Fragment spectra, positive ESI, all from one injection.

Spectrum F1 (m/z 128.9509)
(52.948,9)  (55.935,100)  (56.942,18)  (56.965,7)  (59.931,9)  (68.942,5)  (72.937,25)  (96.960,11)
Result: Reads as inorganic or metal-containing ion.

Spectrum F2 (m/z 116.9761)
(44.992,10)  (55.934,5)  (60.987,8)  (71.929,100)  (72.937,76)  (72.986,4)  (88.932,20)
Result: Reads as inorganic or metal-containing ion.

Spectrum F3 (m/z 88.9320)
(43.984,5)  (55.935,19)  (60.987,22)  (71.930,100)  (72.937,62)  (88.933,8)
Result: Reads as inorganic or metal-containing ion.

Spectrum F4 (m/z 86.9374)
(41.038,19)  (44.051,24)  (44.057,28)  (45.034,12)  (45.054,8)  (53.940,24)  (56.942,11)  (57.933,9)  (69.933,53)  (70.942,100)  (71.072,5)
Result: Unknown.

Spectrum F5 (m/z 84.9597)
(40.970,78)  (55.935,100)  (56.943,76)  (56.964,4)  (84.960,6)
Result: Reads as inorganic or metal-containing ion.

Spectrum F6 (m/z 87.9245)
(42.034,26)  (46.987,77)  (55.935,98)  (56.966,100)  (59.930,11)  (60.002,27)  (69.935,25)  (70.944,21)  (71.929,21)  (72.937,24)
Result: Reads as inorganic or metal-containing ion.

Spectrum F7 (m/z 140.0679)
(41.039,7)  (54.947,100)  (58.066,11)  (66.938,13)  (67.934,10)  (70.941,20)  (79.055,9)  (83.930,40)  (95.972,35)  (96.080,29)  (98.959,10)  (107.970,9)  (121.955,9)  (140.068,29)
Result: Fragments with one fitting formula: 58.066 C3H8N+, 41.039 C3H5+.

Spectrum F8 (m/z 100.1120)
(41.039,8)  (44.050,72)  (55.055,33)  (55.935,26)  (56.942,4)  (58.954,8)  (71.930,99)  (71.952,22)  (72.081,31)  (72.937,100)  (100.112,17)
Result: Ion C6H14N+, likely [M+H]+ of C6H13N; structure open. Much of the strong signal is not assigned to this ion.

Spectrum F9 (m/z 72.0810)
(42.033,12)[C2H4N+]  (43.952,15)  (44.013,6)  (44.050,100)[C2H6N+]  (55.055,18)[C4H7+]  (55.935,49)  (57.058,60)  (72.081,47)[precursor]
Result: Ion formula probably C4H10N+.

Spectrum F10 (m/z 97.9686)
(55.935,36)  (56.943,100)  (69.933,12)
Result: Reads as inorganic or metal-containing ion.

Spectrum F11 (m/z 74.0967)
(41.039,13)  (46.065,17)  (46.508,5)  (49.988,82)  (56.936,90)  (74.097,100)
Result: Composition C4H12N+; not identified further. May be an in-source fragment.

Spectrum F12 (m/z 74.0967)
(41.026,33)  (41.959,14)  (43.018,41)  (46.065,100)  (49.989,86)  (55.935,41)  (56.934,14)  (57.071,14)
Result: Composition C4H12N+; not identified further. May be an in-source fragment. Much of the strong signal is not assigned to this ion.

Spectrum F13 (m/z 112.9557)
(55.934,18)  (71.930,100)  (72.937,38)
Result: Reads as inorganic or metal-containing ion.

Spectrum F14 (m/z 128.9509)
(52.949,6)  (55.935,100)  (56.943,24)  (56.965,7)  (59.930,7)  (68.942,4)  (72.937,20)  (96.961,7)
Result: Reads as inorganic or metal-containing ion.

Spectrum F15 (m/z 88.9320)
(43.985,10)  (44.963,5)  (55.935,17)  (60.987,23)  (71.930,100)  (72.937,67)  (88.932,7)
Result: Reads as inorganic or metal-containing ion.

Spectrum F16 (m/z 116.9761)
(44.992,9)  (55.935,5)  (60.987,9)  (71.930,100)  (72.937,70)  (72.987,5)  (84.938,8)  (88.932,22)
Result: Reads as inorganic or metal-containing ion.

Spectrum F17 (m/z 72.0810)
(42.034,75)[C2H4N+]  (43.056,13)[C3H7+]  (44.050,73)[C2H6N+]  (55.054,34)[C4H7+]  (55.935,100)  (55.957,19)  (56.050,21)[C3H6N+]  (57.059,70)  (72.080,30)[precursor]
Result: Ion formula probably C4H10N+. May be an in-source fragment.

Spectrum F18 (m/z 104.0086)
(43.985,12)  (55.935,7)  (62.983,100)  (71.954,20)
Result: Reads as inorganic or metal-containing ion.

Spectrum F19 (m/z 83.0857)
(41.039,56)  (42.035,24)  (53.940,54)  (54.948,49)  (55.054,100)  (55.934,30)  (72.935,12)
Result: Ion formula probably C6H11+. The call may need more than this one scan.

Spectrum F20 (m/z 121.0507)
(43.030,4)  (52.019,3)[C3H2N+]  (60.987,6)  (67.030,18)[C3H3N2+]  (79.943,6)  (94.040,54)[C4H4N3+]  (121.051,100)[precursor]
Result: Likely Purine, c1ncc2nc[nH]c2n1 (C5H4N4, [M+H]+). Likely class: Diazines.
Possible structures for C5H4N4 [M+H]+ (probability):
  Purine, c1ncc2nc[nH]c2n1, p=0.80
  4-aminopyrimidine-5-carbonitrile, N#Cc1cncnc1N, p=0.04
  1H-pyrrolo[2,3-d]imidazol-5-imine, N=C1C=c2[nH]cnc2=N1, p=0.03
  not listed, p=0.13

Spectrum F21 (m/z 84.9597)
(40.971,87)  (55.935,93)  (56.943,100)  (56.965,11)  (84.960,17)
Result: Reads as inorganic or metal-containing ion.

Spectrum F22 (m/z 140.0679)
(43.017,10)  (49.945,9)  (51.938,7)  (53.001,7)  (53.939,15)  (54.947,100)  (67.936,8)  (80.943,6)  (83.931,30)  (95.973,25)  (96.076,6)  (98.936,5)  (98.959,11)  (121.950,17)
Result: Reads as inorganic or metal-containing ion. This scan alone may not settle the call.

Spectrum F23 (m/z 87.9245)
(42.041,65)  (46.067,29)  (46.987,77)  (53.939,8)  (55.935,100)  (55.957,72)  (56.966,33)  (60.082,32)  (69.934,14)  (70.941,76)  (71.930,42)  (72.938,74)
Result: Reads as inorganic or metal-containing ion.

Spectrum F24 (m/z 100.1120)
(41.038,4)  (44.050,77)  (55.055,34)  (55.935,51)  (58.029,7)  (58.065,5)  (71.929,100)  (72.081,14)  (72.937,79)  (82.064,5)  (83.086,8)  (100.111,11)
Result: Ion C6H14N+, likely [M+H]+ of C6H13N; structure open. Much of the strong signal is not assigned to this ion.

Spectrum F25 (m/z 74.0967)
(41.027,27)  (46.066,100)[C2H8N+]  (47.951,7)  (49.989,44)  (56.934,7)  (74.096,54)[precursor]
Result: Ion formula probably C4H12N+. Likely class: Organonitrogen compounds. May be an in-source fragment.

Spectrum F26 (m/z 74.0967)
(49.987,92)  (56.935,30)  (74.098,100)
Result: Ion formula probably C4H12N+. This scan alone may not settle the call.

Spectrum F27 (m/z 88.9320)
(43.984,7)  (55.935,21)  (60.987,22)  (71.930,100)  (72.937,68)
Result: Reads as inorganic or metal-containing ion.

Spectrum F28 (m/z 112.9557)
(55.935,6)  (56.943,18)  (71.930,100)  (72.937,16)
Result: Reads as inorganic or metal-containing ion.

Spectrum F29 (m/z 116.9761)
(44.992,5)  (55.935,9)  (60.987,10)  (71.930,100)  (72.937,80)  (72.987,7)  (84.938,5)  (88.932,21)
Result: Reads as inorganic or metal-containing ion.

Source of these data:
Source: Homo sapiens
Mass spectrometer: 6545 Q-TOF LC/MS
Project: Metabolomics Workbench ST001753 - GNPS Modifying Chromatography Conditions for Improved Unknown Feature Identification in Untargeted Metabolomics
